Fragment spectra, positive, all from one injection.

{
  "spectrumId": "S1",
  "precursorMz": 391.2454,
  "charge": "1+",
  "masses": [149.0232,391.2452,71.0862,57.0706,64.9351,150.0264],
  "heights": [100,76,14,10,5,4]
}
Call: By mass alone: 149.0232 C8H5O3+, 71.0862 C5H11+. Possible markers: 149.0232 (phthalate). Observed at 5.6 min.

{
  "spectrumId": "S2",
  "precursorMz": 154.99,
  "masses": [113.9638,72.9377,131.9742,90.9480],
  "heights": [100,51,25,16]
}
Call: Reads as inorganic or metal-containing ion. Observed at 5.6 min.

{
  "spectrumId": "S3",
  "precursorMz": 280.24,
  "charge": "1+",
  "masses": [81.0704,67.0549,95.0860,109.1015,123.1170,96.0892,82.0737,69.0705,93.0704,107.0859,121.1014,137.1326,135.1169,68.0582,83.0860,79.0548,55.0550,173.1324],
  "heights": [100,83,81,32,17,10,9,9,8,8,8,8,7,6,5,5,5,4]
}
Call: By mass alone: 137.1326 C10H17+, 135.1169 C10H15+, 123.1170 C9H15+, 121.1014 C9H13+, 109.1015 C8H13+, 107.0859 C8H11+, 95.0860 C7H11+, 93.0704 C7H9+, 83.0860 C6H11+, 81.0704 C6H9+, 79.0548 C6H7+, 69.0705 C5H9+, 67.0549 C5H7+. Observed at 5.6 min.

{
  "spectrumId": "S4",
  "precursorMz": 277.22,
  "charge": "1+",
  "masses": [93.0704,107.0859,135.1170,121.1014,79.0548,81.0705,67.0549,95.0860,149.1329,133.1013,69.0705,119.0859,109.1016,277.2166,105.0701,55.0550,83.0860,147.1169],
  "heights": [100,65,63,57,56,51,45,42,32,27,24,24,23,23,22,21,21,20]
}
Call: By mass alone: 69.0705 C5H9+, 67.0549 C5H7+. Observed at 5.6 min.

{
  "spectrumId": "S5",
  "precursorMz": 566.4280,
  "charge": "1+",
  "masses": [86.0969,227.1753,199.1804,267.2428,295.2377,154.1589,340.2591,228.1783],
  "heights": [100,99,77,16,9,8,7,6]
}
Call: By mass alone: 154.1589 C10H20N+, 86.0969 C5H12N+. Possible markers: 86.0969 (leucine or isoleucine immonium). Observed at 5.6 min.

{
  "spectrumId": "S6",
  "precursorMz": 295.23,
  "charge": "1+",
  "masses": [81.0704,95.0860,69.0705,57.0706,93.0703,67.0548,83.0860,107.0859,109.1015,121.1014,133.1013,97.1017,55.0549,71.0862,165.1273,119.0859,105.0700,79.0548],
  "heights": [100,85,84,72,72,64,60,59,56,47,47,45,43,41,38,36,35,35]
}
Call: By mass alone: 95.0860 C7H11+, 93.0703 C7H9+, 83.0860 C6H11+, 81.0704 C6H9+, 79.0548 C6H7+, 71.0862 C5H11+, 69.0705 C5H9+, 67.0548 C5H7+, 55.0549 C4H7+. Observed at 5.7 min.

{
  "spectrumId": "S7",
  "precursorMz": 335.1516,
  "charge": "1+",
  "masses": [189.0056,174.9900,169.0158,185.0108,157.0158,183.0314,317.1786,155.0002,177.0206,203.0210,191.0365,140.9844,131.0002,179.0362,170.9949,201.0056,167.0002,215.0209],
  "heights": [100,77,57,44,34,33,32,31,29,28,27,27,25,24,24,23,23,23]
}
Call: Probably not a sample metabolite as such: nickel adduct ion, NiC16H27N3O+. Observed at 5.7 min.

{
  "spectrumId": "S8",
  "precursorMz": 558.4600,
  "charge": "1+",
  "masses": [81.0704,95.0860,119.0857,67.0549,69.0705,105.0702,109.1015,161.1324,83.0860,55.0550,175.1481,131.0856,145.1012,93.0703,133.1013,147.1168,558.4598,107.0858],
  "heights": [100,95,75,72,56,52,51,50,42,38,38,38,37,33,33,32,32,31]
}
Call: Ion formula C36H61O4+; adduct and structure open. What was isolated is the M+1 isotope of that ion. Observed at 5.7 min.

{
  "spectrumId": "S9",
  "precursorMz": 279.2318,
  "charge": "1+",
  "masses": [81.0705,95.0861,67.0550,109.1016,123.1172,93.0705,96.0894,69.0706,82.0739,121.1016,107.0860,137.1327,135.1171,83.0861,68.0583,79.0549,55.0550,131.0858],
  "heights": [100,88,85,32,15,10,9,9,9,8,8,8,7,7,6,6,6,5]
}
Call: By mass alone: 137.1327 C10H17+, 135.1171 C10H15+, 123.1172 C9H15+, 121.1016 C9H13+, 109.1016 C8H13+, 107.0860 C8H11+, 95.0861 C7H11+, 93.0705 C7H9+, 83.0861 C6H11+, 81.0705 C6H9+, 79.0549 C6H7+, 69.0706 C5H9+. Observed at 5.7 min.

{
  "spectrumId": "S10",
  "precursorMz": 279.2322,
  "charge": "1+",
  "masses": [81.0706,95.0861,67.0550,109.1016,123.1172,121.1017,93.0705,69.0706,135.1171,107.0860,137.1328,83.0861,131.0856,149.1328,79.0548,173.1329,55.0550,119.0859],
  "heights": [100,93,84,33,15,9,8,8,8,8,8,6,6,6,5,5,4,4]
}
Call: By mass alone: 149.1328 C11H17+, 137.1328 C10H17+, 135.1171 C10H15+, 123.1172 C9H15+, 121.1017 C9H13+, 109.1016 C8H13+, 107.0860 C8H11+, 95.0861 C7H11+, 93.0705 C7H9+, 83.0861 C6H11+, 81.0706 C6H9+, 79.0548 C6H7+, 69.0706 C5H9+. Observed at 5.7 min.

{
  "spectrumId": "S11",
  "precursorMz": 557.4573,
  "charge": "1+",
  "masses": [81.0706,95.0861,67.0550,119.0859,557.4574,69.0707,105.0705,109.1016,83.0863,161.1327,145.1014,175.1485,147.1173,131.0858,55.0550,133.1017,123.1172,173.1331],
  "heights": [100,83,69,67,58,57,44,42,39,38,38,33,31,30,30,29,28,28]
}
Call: By mass alone: 173.1331 C13H17+, 161.1327 C12H17+, 147.1173 C11H15+, 145.1014 C11H13+, 133.1017 C10H13+, 131.0858 C10H11+, 123.1172 C9H15+, 119.0859 C9H11+, 109.1016 C8H13+, 105.0705 C8H9+, 95.0861 C7H11+, 83.0863 C6H11+, 81.0706 C6H9+. Observed at 5.7 min.

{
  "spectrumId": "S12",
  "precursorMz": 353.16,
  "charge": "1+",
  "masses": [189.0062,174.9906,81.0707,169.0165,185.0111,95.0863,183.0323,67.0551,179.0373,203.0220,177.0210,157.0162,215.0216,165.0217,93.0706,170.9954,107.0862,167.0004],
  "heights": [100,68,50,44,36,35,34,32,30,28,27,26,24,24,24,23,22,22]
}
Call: Reads as metal adduct ion. Observed at 5.7 min.

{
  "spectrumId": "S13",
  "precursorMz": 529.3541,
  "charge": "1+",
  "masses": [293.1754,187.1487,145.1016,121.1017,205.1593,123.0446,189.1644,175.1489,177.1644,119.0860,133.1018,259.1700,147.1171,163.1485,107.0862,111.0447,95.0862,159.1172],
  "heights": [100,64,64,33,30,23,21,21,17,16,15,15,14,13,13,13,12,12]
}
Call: By mass alone: 163.1485 C12H19+, 159.1172 C12H15+, 147.1171 C11H15+, 145.1016 C11H13+, 133.1018 C10H13+, 123.0446 C7H7O2+, 121.1017 C9H13+, 119.0860 C9H11+, 111.0447 C6H7O2+, 107.0862 C8H11+, 95.0862 C7H11+. Observed at 5.7 min.

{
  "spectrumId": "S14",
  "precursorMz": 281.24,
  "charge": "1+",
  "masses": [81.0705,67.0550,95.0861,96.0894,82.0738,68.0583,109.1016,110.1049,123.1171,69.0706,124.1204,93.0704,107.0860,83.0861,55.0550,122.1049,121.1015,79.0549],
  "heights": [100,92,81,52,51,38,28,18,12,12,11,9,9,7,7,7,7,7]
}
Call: By mass alone: 81.0705 C6H9+, 79.0549 C6H7+, 69.0706 C5H9+, 67.0550 C5H7+. Observed at 5.7 min.

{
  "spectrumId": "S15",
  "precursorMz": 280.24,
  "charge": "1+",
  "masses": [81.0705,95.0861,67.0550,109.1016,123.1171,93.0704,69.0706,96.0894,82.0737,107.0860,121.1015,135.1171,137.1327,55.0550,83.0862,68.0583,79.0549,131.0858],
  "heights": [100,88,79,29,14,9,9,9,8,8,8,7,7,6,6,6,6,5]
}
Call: By mass alone: 137.1327 C10H17+, 135.1171 C10H15+, 123.1171 C9H15+, 121.1015 C9H13+, 109.1016 C8H13+, 107.0860 C8H11+, 95.0861 C7H11+, 93.0704 C7H9+, 83.0862 C6H11+, 81.0705 C6H9+, 79.0549 C6H7+, 69.0706 C5H9+, 67.0550 C5H7+. Observed at 5.7 min.

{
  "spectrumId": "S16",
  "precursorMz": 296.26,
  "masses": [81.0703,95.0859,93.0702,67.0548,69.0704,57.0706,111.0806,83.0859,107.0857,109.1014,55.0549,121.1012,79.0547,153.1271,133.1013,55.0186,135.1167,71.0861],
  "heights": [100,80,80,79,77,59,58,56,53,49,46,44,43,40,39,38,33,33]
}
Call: By mass alone: 135.1167 C10H15+, 121.1012 C9H13+, 111.0806 C7H11O+, 109.1014 C8H13+, 107.0857 C8H11+, 95.0859 C7H11+, 93.0702 C7H9+, 83.0859 C6H11+, 81.0703 C6H9+, 79.0547 C6H7+, 71.0861 C5H11+, 69.0704 C5H9+, 67.0548 C5H7+, 57.0706 C4H9+, 55.0549 C4H7+. Observed at 5.7 min.

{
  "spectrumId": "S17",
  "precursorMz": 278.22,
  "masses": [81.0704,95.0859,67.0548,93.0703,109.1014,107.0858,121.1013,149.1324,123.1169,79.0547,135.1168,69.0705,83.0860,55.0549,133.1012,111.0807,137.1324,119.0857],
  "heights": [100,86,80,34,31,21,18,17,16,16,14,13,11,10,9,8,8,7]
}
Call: By mass alone: 137.1324 C10H17+, 123.1169 C9H15+, 111.0807 C7H11O+, 109.1014 C8H13+, 95.0859 C7H11+, 83.0860 C6H11+, 81.0704 C6H9+, 69.0705 C5H9+, 67.0548 C5H7+, 55.0549 C4H7+. Observed at 5.8 min.

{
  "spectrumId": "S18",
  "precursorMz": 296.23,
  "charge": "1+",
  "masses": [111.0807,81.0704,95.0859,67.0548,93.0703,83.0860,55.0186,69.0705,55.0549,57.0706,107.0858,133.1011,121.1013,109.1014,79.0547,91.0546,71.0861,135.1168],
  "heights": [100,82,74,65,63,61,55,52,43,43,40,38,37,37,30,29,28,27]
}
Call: Ion formula C18H31O3+; adduct and structure open. What was isolated is the M+1 isotope of that ion. Observed at 5.8 min.

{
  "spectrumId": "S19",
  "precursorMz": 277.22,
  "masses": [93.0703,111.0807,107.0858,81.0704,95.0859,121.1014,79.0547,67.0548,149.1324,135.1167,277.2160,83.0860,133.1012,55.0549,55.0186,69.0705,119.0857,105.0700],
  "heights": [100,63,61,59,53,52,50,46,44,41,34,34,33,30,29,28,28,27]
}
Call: By mass alone: 69.0705 C5H9+, 67.0548 C5H7+, 55.0549 C4H7+. Observed at 5.8 min.

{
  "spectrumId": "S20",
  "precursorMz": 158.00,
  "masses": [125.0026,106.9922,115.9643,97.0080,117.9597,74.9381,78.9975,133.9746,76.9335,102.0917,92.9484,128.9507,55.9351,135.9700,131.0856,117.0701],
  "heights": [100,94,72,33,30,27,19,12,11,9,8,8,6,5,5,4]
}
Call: Reads as inorganic or metal-containing ion. This scan alone may not settle the call. Observed at 5.8 min.

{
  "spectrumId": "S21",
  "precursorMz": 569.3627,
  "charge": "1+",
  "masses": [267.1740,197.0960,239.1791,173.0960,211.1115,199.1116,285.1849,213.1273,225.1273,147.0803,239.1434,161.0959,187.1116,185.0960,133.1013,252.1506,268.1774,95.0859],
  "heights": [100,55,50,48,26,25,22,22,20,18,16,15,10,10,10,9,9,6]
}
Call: By mass alone: 147.0803 C10H11O+, 133.1013 C10H13+, 95.0859 C7H11+. Observed at 5.8 min.

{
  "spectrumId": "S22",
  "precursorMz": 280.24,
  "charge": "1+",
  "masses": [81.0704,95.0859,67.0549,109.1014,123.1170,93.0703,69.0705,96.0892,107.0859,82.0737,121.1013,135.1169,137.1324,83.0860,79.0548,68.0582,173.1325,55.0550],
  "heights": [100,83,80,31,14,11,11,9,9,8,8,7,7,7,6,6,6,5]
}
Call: By mass alone: 137.1324 C10H17+, 135.1169 C10H15+, 123.1170 C9H15+, 121.1013 C9H13+, 109.1014 C8H13+, 107.0859 C8H11+, 95.0859 C7H11+, 93.0703 C7H9+, 83.0860 C6H11+, 81.0704 C6H9+, 79.0548 C6H7+, 69.0705 C5H9+, 67.0549 C5H7+. Observed at 5.8 min.

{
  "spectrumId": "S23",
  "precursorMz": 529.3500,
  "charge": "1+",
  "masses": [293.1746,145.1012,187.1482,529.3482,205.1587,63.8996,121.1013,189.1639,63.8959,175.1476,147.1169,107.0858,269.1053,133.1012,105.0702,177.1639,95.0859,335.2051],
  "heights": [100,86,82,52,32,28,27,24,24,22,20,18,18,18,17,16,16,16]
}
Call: By mass alone: 147.1169 C11H15+, 145.1012 C11H13+, 133.1012 C10H13+, 121.1013 C9H13+, 107.0858 C8H11+, 105.0702 C8H9+, 95.0859 C7H11+. Observed at 5.8 min.

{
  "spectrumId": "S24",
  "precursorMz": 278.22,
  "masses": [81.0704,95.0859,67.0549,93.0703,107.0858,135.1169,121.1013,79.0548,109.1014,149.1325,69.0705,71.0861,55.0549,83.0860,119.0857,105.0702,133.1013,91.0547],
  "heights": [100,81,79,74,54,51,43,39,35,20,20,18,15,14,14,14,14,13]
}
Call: Ion formula probably C18H29O2+. What was isolated is the M+1 isotope of that ion. Observed at 5.8 min.

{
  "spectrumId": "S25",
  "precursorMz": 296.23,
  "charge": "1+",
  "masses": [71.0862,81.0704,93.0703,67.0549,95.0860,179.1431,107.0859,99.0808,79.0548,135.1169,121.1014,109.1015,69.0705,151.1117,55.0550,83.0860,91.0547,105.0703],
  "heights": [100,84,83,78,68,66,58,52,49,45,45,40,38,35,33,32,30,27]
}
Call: A weak lead: FA 18:3;O, C18H30O3, [M+H]+. What was isolated is the M+1 isotope of that ion. Observed at 5.8 min.

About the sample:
Source: Euphorbiaceae
Acquired on: Q-Exactive Plus
Preparation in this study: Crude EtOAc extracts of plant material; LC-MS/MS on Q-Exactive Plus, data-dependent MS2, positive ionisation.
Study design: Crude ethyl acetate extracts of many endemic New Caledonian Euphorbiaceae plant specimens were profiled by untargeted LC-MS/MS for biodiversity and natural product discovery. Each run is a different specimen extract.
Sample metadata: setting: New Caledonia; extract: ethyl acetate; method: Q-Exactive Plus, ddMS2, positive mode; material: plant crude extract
Data set: New Caledonian Euphorbiaceae part2
Repository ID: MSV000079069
